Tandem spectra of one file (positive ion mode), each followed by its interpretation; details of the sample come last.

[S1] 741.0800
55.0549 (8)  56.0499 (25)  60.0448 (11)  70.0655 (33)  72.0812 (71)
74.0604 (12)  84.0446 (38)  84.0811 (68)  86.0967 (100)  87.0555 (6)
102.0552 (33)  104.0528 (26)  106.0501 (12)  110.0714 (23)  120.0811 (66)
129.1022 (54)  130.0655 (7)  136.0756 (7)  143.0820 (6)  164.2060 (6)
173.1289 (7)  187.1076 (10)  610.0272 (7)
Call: Small ions: 173.1289 C8H17N2O2+, 143.0820 C6H11N2O2+, 136.0756 C8H10NO+, 130.0655 C9H8N+, 129.1022 C6H13N2O+, 120.0811 C8H10N+, 110.0714 C5H8N3+, 106.0501 C3H8NO3+, 102.0552 C4H8NO2+, 87.0555 C3H7N2O+, 86.0967 C5H12N+, 84.0811 C5H10N+, 84.0446 C4H6NO+, 74.0604 C3H8NO+, 72.0812 C4H10N+, 70.0655 C4H8N+, 60.0448 C2H6NO+, 56.0499 C3H6N+, 55.0549 C4H7+. Possible markers: 120.0811 (phenylalanine immonium), 110.0714 (histidine immonium), 86.0967 (leucine or isoleucine immonium). Elutes at 12.0 min.

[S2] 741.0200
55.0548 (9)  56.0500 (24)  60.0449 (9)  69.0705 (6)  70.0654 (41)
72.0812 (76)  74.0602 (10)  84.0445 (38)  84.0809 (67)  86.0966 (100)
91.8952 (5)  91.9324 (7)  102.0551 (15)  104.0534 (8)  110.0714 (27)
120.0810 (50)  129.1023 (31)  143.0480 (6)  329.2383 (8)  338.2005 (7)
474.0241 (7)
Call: Small ions: 129.1023 C6H13N2O+, 120.0810 C8H10N+, 110.0714 C5H8N3+, 102.0551 C4H8NO2+, 86.0966 C5H12N+, 84.0809 C5H10N+, 84.0445 C4H6NO+, 74.0602 C3H8NO+, 72.0812 C4H10N+, 70.0654 C4H8N+, 69.0705 C5H9+, 60.0449 C2H6NO+, 56.0500 C3H6N+, 55.0548 C4H7+. Possible markers: 120.0810 (phenylalanine immonium), 110.0714 (histidine immonium), 86.0966 (leucine or isoleucine immonium). Elutes at 6.4 min.

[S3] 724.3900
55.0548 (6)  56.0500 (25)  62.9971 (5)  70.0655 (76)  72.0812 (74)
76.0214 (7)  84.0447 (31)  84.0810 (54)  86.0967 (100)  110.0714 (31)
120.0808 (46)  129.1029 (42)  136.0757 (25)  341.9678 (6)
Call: Best ion formula, uncertain: C33H54N7O11+. (p = 0.80). Elutes at 5.4 min.
Peak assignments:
  55.0548 C4H7+
  56.0500 C3H6N+
  70.0655 C4H8N+
  72.0812 C4H10N+
  84.0447 C4H6NO+
  84.0810 C5H10N+
  86.0967 C5H12N+
  110.0714 C5H8N3+
  120.0808 C8H10N+
  129.1029 C6H13N2O+
  136.0757 C8H10NO+

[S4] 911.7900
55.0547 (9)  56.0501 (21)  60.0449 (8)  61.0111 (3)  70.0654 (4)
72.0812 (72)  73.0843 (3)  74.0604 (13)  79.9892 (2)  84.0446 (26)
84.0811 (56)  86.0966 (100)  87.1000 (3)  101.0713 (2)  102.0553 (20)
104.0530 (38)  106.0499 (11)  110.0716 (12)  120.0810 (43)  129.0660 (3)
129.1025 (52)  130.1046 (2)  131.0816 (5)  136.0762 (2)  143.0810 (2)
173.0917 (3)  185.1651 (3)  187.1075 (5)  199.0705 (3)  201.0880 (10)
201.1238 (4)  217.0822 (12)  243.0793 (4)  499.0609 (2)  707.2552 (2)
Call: Small ions: 129.1025 C6H13N2O+, 120.0810 C8H10N+, 110.0716 C5H8N3+, 106.0499 C3H8NO3+, 102.0553 C4H8NO2+, 86.0966 C5H12N+, 84.0811 C5H10N+, 84.0446 C4H6NO+, 74.0604 C3H8NO+, 72.0812 C4H10N+, 60.0449 C2H6NO+, 56.0501 C3H6N+, 55.0547 C4H7+. Possible markers: 120.0810 (phenylalanine immonium), 86.0966 (leucine or isoleucine immonium), 84.0811 (lysine or pipecolate immonium). Elutes at 6.2 min.

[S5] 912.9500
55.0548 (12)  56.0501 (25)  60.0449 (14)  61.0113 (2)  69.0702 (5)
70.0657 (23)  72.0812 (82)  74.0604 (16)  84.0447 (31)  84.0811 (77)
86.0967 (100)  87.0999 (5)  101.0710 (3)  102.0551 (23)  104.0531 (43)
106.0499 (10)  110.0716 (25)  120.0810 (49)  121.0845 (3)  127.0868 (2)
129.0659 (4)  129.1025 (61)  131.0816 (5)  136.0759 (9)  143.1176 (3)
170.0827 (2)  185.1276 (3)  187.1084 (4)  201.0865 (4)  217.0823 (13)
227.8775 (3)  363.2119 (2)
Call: Small ions: 136.0759 C8H10NO+, 129.1025 C6H13N2O+, 120.0810 C8H10N+, 110.0716 C5H8N3+, 106.0499 C3H8NO3+, 102.0551 C4H8NO2+, 86.0967 C5H12N+, 84.0811 C5H10N+, 84.0447 C4H6NO+, 74.0604 C3H8NO+, 72.0812 C4H10N+, 70.0657 C4H8N+, 60.0449 C2H6NO+, 56.0501 C3H6N+, 55.0548 C4H7+. Possible markers: 120.0810 (phenylalanine immonium), 110.0716 (histidine immonium), 86.0967 (leucine or isoleucine immonium). Elutes at 5.5 min.

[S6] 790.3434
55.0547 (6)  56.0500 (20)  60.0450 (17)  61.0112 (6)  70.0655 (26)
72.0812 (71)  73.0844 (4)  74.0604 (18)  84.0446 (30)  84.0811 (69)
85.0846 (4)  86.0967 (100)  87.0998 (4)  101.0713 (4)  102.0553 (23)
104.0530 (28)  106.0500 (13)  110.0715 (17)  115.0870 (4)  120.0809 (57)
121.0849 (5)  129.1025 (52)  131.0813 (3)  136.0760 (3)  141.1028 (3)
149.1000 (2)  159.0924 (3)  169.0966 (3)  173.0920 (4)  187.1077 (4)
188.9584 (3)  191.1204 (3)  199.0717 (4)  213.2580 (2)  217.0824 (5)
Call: Small ions: 129.1025 C6H13N2O+, 120.0809 C8H10N+, 110.0715 C5H8N3+, 106.0500 C3H8NO3+, 102.0553 C4H8NO2+, 86.0967 C5H12N+, 84.0811 C5H10N+, 84.0446 C4H6NO+, 74.0604 C3H8NO+, 72.0812 C4H10N+, 70.0655 C4H8N+, 60.0450 C2H6NO+, 56.0500 C3H6N+, 55.0547 C4H7+. Possible markers: 120.0809 (phenylalanine immonium), 110.0715 (histidine immonium), 86.0967 (leucine or isoleucine immonium). Elutes at 11.9 min.

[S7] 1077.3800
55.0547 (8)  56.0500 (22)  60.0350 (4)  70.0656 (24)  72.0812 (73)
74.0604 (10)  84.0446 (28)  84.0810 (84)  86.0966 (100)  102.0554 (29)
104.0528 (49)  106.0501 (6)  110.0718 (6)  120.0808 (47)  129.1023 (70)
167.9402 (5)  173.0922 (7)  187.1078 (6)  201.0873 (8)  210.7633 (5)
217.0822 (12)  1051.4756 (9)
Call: Small ions: 173.0922 C7H13N2O3+, 129.1023 C6H13N2O+, 120.0808 C8H10N+, 110.0718 C5H8N3+, 106.0501 C3H8NO3+, 102.0554 C4H8NO2+, 86.0966 C5H12N+, 84.0810 C5H10N+, 84.0446 C4H6NO+, 74.0604 C3H8NO+, 72.0812 C4H10N+, 70.0656 C4H8N+, 56.0500 C3H6N+, 55.0547 C4H7+. Possible markers: 120.0808 (phenylalanine immonium), 86.0966 (leucine or isoleucine immonium), 84.0810 (lysine or pipecolate immonium). Elutes at 6.2 min.

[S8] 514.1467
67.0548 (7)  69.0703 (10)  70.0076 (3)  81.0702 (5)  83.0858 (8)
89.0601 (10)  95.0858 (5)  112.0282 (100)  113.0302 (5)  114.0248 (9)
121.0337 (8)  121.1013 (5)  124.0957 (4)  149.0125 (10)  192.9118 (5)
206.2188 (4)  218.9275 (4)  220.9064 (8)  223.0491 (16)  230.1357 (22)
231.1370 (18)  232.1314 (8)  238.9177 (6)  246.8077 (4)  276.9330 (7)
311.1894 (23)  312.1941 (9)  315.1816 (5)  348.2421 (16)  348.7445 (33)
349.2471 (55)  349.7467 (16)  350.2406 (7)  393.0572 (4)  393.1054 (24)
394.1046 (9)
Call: Small ions: 89.0601 C4H9O2+, 83.0858 C6H11+, 69.0703 C5H9+, 67.0548 C5H7+. Elutes at 7.1 min.

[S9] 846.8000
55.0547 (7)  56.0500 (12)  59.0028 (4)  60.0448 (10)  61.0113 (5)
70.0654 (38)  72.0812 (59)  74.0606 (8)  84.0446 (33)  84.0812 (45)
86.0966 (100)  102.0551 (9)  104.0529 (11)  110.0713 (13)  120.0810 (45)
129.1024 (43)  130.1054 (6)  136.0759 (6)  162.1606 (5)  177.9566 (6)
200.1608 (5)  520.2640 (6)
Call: Small ions: 162.1606 C7H20N3O+, 136.0759 C8H10NO+, 129.1024 C6H13N2O+, 120.0810 C8H10N+, 110.0713 C5H8N3+, 102.0551 C4H8NO2+, 86.0966 C5H12N+, 84.0812 C5H10N+, 84.0446 C4H6NO+, 74.0606 C3H8NO+, 72.0812 C4H10N+, 70.0654 C4H8N+, 60.0448 C2H6NO+, 56.0500 C3H6N+, 55.0547 C4H7+. Possible markers: 120.0810 (phenylalanine immonium), 86.0966 (leucine or isoleucine immonium), 84.0812 (lysine or pipecolate immonium). Elutes at 11.9 min.

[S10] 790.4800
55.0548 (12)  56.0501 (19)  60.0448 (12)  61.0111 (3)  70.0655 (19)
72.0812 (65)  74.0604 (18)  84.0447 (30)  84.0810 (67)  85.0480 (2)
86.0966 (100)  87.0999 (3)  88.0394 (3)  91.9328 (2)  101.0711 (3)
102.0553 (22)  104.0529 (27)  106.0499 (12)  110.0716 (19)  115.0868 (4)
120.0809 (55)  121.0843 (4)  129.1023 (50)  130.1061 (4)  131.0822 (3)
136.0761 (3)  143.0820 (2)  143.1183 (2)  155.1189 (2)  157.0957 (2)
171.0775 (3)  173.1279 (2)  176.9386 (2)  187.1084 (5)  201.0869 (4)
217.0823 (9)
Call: Small ions: 129.1023 C6H13N2O+, 120.0809 C8H10N+, 110.0716 C5H8N3+, 106.0499 C3H8NO3+, 102.0553 C4H8NO2+, 86.0966 C5H12N+, 84.0810 C5H10N+, 84.0447 C4H6NO+, 74.0604 C3H8NO+, 72.0812 C4H10N+, 70.0655 C4H8N+, 60.0448 C2H6NO+, 56.0501 C3H6N+, 55.0548 C4H7+. Possible markers: 120.0809 (phenylalanine immonium), 110.0716 (histidine immonium), 86.0966 (leucine or isoleucine immonium). Elutes at 12.0 min.

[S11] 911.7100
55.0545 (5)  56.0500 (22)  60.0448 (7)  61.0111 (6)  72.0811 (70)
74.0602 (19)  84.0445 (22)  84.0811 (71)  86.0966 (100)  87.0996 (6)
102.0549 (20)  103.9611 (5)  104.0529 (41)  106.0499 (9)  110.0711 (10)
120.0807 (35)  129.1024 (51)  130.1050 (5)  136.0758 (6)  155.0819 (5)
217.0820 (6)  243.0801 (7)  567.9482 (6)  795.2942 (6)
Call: Small ions: 136.0758 C8H10NO+, 129.1024 C6H13N2O+, 120.0807 C8H10N+, 110.0711 C5H8N3+, 106.0499 C3H8NO3+, 102.0549 C4H8NO2+, 86.0966 C5H12N+, 84.0811 C5H10N+, 84.0445 C4H6NO+, 74.0602 C3H8NO+, 72.0811 C4H10N+, 60.0448 C2H6NO+, 56.0500 C3H6N+, 55.0545 C4H7+. Possible markers: 120.0807 (phenylalanine immonium), 86.0966 (leucine or isoleucine immonium), 84.0811 (lysine or pipecolate immonium). Elutes at 6.8 min.

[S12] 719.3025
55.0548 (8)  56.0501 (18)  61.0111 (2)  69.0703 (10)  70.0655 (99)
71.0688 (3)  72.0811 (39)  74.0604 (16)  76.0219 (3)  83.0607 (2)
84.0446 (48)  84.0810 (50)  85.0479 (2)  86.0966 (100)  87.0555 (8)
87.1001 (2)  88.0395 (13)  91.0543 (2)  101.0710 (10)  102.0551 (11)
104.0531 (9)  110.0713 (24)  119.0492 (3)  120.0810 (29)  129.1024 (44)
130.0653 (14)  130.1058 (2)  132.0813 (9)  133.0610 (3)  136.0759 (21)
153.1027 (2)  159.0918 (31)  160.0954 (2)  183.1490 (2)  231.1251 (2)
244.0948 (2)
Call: Small ions: 159.0918 C10H11N2+, 136.0759 C8H10NO+, 132.0813 C9H10N+, 130.0653 C9H8N+, 129.1024 C6H13N2O+, 120.0810 C8H10N+, 110.0713 C5H8N3+, 102.0551 C4H8NO2+, 101.0710 C4H9N2O+, 88.0395 C3H6NO2+, 87.0555 C3H7N2O+, 86.0966 C5H12N+, 84.0810 C5H10N+, 84.0446 C4H6NO+, 74.0604 C3H8NO+, 72.0811 C4H10N+, 70.0655 C4H8N+, 69.0703 C5H9+, 56.0501 C3H6N+, 55.0548 C4H7+. Possible markers: 159.0918 (tryptophan immonium), 136.0759 (tyrosine immonium), 120.0810 (phenylalanine immonium). Candidate ion formulas, none certain: C35H47N2O14+ 0.15. Elutes at 5.4 min.

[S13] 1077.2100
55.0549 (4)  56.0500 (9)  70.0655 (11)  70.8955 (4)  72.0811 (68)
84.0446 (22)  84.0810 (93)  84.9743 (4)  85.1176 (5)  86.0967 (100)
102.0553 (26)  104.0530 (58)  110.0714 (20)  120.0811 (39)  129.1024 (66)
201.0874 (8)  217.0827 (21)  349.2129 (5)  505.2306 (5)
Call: Small ions: 129.1024 C6H13N2O+, 120.0811 C8H10N+, 110.0714 C5H8N3+, 102.0553 C4H8NO2+, 86.0967 C5H12N+, 84.0810 C5H10N+, 84.0446 C4H6NO+, 72.0811 C4H10N+, 70.0655 C4H8N+, 56.0500 C3H6N+. Possible markers: 120.0811 (phenylalanine immonium), 110.0714 (histidine immonium), 86.0967 (leucine or isoleucine immonium). Elutes at 6.1 min.

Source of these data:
Organism: Mus musculus
Acquired on: Q Exactive
Sample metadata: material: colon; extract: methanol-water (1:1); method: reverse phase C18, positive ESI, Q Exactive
Dataset: ABX 3D Mouse Plates 1-16
Tags: 3DMouse
